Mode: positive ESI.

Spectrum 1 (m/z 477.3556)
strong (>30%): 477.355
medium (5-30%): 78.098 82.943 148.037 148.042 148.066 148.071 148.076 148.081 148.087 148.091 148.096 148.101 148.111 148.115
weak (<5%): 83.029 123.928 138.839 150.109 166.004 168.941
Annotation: No annotation. RT = 16.1 min

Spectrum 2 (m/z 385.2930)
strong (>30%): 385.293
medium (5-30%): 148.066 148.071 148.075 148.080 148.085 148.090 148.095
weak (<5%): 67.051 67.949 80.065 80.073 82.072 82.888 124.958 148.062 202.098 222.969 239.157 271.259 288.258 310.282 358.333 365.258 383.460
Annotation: Best ion formula, uncertain: C20H42NaO5+. This ion alone may not settle the call. RT = 15.4 min

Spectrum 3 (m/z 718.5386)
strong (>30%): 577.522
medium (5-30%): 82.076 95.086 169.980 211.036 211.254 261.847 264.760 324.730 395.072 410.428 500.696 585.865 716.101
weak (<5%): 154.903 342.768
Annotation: Ion formula C39H77NO8P+; adduct and structure open. RT = 15.3 min

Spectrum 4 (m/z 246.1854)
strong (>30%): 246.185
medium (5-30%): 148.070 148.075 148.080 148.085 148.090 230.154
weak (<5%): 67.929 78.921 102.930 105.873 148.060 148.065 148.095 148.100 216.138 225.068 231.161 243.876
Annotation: Ion formula C16H24NO+; adduct and structure open. RT = 15.3 min

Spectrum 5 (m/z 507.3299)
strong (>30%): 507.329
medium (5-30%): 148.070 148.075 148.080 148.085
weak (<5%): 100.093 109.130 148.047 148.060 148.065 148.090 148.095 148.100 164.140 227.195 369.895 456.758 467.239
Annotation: Ion formula C27H48NaO7+; adduct and structure open. This ion alone may not settle the call. RT = 15.2 min

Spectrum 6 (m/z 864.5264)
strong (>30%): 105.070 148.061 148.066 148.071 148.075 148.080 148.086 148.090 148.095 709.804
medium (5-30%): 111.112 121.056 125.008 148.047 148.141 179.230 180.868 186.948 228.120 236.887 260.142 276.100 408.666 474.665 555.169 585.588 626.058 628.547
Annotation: Low-mass fragments fit 105.070 C8H9+. RT = 15.3 min

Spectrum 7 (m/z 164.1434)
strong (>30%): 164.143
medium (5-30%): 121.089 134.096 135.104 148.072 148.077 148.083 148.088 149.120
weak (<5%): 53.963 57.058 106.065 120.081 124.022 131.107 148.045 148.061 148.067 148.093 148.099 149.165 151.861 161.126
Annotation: Ion formula C11H18N+; adduct and structure open. RT = 16.6 min

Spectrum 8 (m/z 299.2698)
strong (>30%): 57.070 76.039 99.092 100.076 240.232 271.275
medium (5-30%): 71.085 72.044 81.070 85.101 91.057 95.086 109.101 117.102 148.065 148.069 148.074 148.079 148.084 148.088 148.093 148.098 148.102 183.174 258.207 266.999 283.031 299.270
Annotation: Best ion formula, uncertain: C17H35N2O2+. Estimated probability 0.84. RT = 14.5 min.
Peaks: 57.070: C4H9+ | 71.085: C5H11+ | 72.044: C3H6NO+ | 76.039: C2H6NO2+ | 81.070: C6H9+ | 85.101: C6H13+ | 95.086: C7H11+ | 99.092: C5H11N2+ | 100.076: C5H10NO+ (C12H25NO lost) | 109.101: C8H13+ (C9H22N2O2 lost) | 117.102: C5H13N2O+ (C12H22O lost) | 183.174: C12H23O+ (C5H12N2O lost) | 240.232: C15H30NO+ (C2H5NO lost) | 271.275: C16H35N2O+ (CO lost) | 299.270: precursor
Chance of each structure for C17H34N2O2 [M+H]+: N-(5-amino-5-oxopentyl)dodecanamide, CCCCCCCCCCCC(=O)NCCCCC(N)=O 16% | CCCCCCCCCCCC(=O)NCCCNC(C)=O (in silico) 6% | other 78%

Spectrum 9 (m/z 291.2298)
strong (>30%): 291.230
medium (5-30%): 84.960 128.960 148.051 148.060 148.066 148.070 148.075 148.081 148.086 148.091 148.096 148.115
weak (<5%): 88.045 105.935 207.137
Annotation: Ion formula C17H32NaO2+; adduct and structure open. This ion alone may not settle the call. RT = 15.0 min

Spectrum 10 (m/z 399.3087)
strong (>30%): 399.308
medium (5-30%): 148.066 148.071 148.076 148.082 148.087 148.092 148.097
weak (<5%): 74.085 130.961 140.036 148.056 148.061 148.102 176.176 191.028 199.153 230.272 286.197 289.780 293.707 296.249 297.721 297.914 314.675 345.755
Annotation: Best ion formula, uncertain: C21H44NaO5+. This ion alone may not settle the call. RT = 15.5 min

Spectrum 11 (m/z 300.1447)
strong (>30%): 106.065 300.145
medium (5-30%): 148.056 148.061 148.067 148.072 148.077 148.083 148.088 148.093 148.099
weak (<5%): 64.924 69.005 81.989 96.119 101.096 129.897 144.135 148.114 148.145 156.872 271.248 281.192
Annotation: Low-mass fragments fit 148.145 C6H18N3O+, 106.065 C7H8N+, 101.096 C6H13O+. RT = 15.8 min

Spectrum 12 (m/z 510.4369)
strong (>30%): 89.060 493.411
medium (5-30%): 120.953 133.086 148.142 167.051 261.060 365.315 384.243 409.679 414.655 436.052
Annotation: Ion formula C27H60NO7+; adduct and structure open. This scan alone may not settle the call. RT = 16.1 min

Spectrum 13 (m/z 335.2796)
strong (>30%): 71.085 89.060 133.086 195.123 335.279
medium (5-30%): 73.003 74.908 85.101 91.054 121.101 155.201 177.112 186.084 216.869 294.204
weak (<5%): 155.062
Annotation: [M+H]+ of C18H38O5; a weak lead is 2-[2-[2-(2-decoxyethoxy)ethoxy]ethoxy]ethanol, CCCCCCCCCCOCCOCCOCCOCCO or something close to it. Likely class: Organooxygen compounds. Estimated probability 0.65. RT = 14.9 min.
Peaks: 71.085: C5H11+ | 85.101: C6H13+ | 91.054: C7H7+ | 121.101: C9H13+ | 195.123: C8H19O5+ (C10H20 lost) | 335.279: precursor
Chance of each structure for C18H38O5 [M+H]+: 2-[2-[2-(2-decoxyethoxy)ethoxy]ethoxy]ethanol, CCCCCCCCCCOCCOCCOCCOCCO 65% | other 35%

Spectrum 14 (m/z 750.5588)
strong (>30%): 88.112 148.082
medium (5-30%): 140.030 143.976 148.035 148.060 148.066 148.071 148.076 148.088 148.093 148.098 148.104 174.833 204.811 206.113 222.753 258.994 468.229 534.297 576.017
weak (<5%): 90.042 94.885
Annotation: Low-mass fragments fit 88.112 C5H14N+. RT = 16.8 min

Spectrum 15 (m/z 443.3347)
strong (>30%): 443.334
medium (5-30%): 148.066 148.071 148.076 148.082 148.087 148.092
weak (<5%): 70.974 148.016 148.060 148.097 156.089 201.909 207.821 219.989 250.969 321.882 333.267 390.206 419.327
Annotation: Best ion formula, uncertain: C23H48NaO6+. This ion alone may not settle the call. RT = 15.6 min

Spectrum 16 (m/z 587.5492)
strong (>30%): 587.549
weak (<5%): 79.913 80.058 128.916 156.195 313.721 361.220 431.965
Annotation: Ion formula C36H72N2NaO2+; adduct and structure open. This ion alone may not settle the call. RT = 15.9 min

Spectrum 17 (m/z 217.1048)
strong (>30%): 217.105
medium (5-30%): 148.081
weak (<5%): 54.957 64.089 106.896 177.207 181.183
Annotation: Unassigned. RT = 17.0 min

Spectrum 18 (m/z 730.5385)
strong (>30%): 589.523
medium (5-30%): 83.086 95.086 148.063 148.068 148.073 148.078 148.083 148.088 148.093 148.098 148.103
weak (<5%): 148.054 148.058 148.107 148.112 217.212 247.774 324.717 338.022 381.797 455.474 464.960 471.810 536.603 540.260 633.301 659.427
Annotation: Best ion formula, uncertain: C40H77NO8P+. RT = 15.3 min

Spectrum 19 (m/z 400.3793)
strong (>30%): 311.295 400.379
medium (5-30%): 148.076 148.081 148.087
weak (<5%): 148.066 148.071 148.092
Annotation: Best ion formula, uncertain: C24H50NO3+. Estimated probability 0.71. RT = 14.5 min.
Peaks: 311.295: C20H39O2+ (C4H11NO lost) | 400.379: precursor

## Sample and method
Organism: Escherichia coli
MS platform: Orbitrap Fusion Lumos
Preparation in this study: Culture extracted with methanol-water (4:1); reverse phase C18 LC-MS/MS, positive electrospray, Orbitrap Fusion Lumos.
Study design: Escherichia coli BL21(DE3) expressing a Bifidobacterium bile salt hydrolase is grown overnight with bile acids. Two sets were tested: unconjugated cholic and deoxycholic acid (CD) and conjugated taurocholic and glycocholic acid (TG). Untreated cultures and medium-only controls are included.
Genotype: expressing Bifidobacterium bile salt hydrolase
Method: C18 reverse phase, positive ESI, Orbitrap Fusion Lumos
Treatment: taurocholic acid and glycocholic acid
Material: bacterial culture
Strain: BL21(DE3)
Extract: methanol-water (4:1)
Bile acid set: conjugated (TG)
Project: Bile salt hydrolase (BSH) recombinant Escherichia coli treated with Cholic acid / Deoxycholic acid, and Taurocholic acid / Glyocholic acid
